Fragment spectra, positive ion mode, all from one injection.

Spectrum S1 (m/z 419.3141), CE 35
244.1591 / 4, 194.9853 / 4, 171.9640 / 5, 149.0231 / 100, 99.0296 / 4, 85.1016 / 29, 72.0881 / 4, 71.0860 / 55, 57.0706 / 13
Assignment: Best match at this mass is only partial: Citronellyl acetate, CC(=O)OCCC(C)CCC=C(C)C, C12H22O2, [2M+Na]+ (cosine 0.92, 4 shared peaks). Candidate ion formulas, none certain: C26H43O4+ (72% of fragment height). If C26H43O4+: fragment formulas: 149.0231 C8H5O3+, 85.1016 C6H13+, 71.0860 C5H11+, 57.0706 C4H9+. Retention time: 13.1 min.

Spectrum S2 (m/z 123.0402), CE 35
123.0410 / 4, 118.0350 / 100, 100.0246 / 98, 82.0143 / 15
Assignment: Probably not a sample metabolite as such: magnesium adduct ion, MgC4H7N2O+. (p = 0.90). Retention time: 13.0 min.

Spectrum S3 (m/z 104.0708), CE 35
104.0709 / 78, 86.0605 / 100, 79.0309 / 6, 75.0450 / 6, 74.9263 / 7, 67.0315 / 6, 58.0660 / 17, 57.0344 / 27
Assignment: [M+H]+ of C4H9NO2; best candidate, uncertain: 3-aminoisobutanoic acid, CC(CN)C(=O)O. (p = 0.62). Retention time: 13.2 min.
Candidates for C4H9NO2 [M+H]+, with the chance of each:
0.62 3-aminoisobutanoic acid, CC(CN)C(=O)O
0.38 other
Peak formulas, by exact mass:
57.0344: C3H5O+ loss of CH5NO
58.0660: C3H8N+ loss of CH2O2
75.0450: C3H7O2+ loss of CH3N
86.0605: C4H8NO+ loss of H2O
104.0709: C4H10NO2+ precursor

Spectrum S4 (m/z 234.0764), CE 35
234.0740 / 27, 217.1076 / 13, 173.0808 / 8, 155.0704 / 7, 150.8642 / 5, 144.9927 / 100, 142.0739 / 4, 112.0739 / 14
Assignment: [M+Na]+ of C7H17NO4S; best candidate, uncertain: C[N+](C)(CCO)CCCS(=O)(=O)[O-]. (p = 0.59). Retention time: 13.5 min.
Candidates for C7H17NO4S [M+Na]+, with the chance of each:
0.59 C[N+](C)(CCO)CCCS(=O)(=O)[O-]
0.41 other
Peak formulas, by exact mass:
112.0739: C4H11NNaO+ loss of C3H6O3S
144.9927: C3H6NaO3S+ loss of C4H11NO

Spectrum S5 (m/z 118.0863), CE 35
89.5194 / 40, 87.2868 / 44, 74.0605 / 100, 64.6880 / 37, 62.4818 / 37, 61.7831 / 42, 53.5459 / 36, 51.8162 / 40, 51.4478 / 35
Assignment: Composition C5H12NO2+; not identified further. This scan alone may not settle the call. Some main peaks are unassigned, so the spectrum may be mixed. Retention time: 13.2 min.

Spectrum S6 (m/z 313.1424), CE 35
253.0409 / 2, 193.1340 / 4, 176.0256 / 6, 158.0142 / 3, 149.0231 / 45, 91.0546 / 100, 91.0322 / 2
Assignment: Likely Benzyl butyl phthalate, CCCCOC(=O)c1ccccc1C(=O)OCc1ccccc1 or a close isomer (C19H20O4, [M+H]+). (p = 0.86). Retention time: 12.8 min.
Candidates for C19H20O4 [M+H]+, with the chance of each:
0.86 Benzyl butyl phthalate, CCCCOC(=O)c1ccccc1C(=O)OCc1ccccc1
0.14 other
Peak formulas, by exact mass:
91.0546: C7H7+
149.0231: C8H5O3+ loss of C11H16O

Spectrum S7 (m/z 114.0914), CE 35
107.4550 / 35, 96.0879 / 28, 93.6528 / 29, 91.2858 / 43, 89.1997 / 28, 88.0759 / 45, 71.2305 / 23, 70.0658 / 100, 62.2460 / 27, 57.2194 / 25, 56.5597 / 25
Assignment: C6H12NO+; most likely C6H11NO as [M+H]+. No structure assigned. Some main peaks are unassigned, so the spectrum may be mixed. Retention time: 13.0 min.

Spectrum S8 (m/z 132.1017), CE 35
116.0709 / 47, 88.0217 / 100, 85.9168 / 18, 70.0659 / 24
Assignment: Tentative composition C6H14NO2+. Some main peaks are unassigned, so the spectrum may be mixed. Retention time: 12.9 min.

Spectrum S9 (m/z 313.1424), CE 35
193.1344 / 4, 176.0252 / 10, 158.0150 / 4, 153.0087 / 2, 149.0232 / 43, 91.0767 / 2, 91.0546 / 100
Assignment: Likely Benzyl butyl phthalate, CCCCOC(=O)c1ccccc1C(=O)OCc1ccccc1 or a close isomer (C19H20O4, [M+H]+). (p = 0.86). Retention time: 13.2 min.
Candidates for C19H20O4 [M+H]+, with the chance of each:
0.86 Benzyl butyl phthalate, CCCCOC(=O)c1ccccc1C(=O)OCc1ccccc1
0.14 other
Peak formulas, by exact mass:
91.0546: C7H7+
149.0232: C8H5O3+ loss of C11H16O

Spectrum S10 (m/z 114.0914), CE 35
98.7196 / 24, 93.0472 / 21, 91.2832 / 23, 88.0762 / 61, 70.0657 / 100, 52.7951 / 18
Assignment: Tentative composition C6H12NO+. (p = 0.68). Retention time: 13.5 min.
Peak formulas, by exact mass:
70.0657: C4H8N+ loss of C2H4O
88.0762: C4H10NO+ loss of C2H2

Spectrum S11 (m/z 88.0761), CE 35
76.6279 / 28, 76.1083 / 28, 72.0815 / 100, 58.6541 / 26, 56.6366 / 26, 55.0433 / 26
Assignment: Composition C4H10NO+; not identified further. This scan alone may not settle the call. Some main peaks are unassigned, so the spectrum may be mixed. Retention time: 13.4 min.

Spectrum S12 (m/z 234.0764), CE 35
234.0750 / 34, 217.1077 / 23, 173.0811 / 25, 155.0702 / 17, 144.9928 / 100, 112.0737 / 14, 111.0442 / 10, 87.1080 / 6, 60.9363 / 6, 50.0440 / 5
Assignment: [M+Na]+ of C7H17NO4S; best candidate, uncertain: C[N+](C)(CCO)CCCS(=O)(=O)[O-]. (p = 0.59). Retention time: 13.0 min.
Candidates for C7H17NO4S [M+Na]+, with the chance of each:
0.59 C[N+](C)(CCO)CCCS(=O)(=O)[O-]
0.41 other
Peak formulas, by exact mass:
111.0442: C6H7O2+ loss of CH10NNaO2S
112.0737: C4H11NNaO+ loss of C3H6O3S
144.9928: C3H6NaO3S+ loss of C4H11NO
234.0750: C7H17NNaO4S+ precursor

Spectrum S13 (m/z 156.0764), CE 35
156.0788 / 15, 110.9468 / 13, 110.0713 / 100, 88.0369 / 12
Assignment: C6H10N3O2+; most likely C6H9N3O2 as [M+H]+. No structure assigned. (p = 0.77). Retention time: 12.9 min.
Candidates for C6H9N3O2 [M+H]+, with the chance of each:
0.32 histidine, NC(Cc1c[nH]cn1)C(=O)O
0.11 3-(1-Pyrazolyl)-alanine, NC(Cn1cccn1)C(=O)O
0.05 Cc1ncc(N)n1CC(=O)O (in silico)
0.52 other
Peak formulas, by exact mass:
110.0713: C5H8N3+ loss of CH2O2

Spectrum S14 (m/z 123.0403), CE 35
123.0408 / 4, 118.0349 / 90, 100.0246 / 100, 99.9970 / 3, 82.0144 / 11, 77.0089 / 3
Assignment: Probably not a sample metabolite as such: magnesium adduct ion, MgC4H7N2O+. (p = 0.90). Retention time: 13.4 min.

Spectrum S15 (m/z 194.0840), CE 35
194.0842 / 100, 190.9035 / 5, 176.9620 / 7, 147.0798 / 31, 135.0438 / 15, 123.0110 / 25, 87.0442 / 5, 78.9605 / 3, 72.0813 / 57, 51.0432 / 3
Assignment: Tentative composition C7H16NO3S+. (p = 0.77). Retention time: 13.0 min.
Peak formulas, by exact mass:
72.0813: C4H10N+ loss of C3H6O3S
87.0442: C4H7O2+ loss of C3H9NOS
123.0110: C3H7O3S+ loss of C4H9N
194.0842: C7H16NO3S+ precursor

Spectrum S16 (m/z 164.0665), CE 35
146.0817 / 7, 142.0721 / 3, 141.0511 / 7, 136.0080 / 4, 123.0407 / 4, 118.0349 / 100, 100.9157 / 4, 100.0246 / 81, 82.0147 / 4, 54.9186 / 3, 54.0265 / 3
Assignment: Probably not a sample metabolite as such: magnesium adduct ion, MgC6H10N3O+. (p = 0.65). Retention time: 13.2 min.

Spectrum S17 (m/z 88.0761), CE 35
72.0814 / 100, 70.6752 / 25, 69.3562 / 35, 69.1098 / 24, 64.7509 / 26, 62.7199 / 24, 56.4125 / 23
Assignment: Composition C4H10NO+; not identified further. This scan alone may not settle the call. Some main peaks are unassigned, so the spectrum may be mixed. Retention time: 13.0 min.

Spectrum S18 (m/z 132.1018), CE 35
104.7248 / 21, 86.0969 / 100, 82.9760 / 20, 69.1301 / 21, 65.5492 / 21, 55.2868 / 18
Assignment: Composition C6H14NO2+; not identified further. This scan alone may not settle the call. Some main peaks are unassigned, so the spectrum may be mixed. Retention time: 13.3 min.

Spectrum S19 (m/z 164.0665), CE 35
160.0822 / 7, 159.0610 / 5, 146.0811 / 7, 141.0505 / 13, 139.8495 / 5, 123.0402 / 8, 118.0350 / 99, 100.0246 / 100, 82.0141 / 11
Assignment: Probably not a sample metabolite as such: magnesium adduct ion, MgC6H10N3O+. (p = 0.65). Retention time: 12.8 min.

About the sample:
Sample origin: Mus musculus
Instrument: Thermo Q Exactive Orbitrap
Genotype: Akita diabetic dam
Treatment: 13C-glucose infusion of dam for 3 hours
Health: diabetic pregnancy (hyperglycemic)
Time: embryonic day 10
Material: maternal serum
Sample metadata: chromatography: HILIC; SeQuant ZIC-HILIC (150 x 2.1mm,5um)
Dataset: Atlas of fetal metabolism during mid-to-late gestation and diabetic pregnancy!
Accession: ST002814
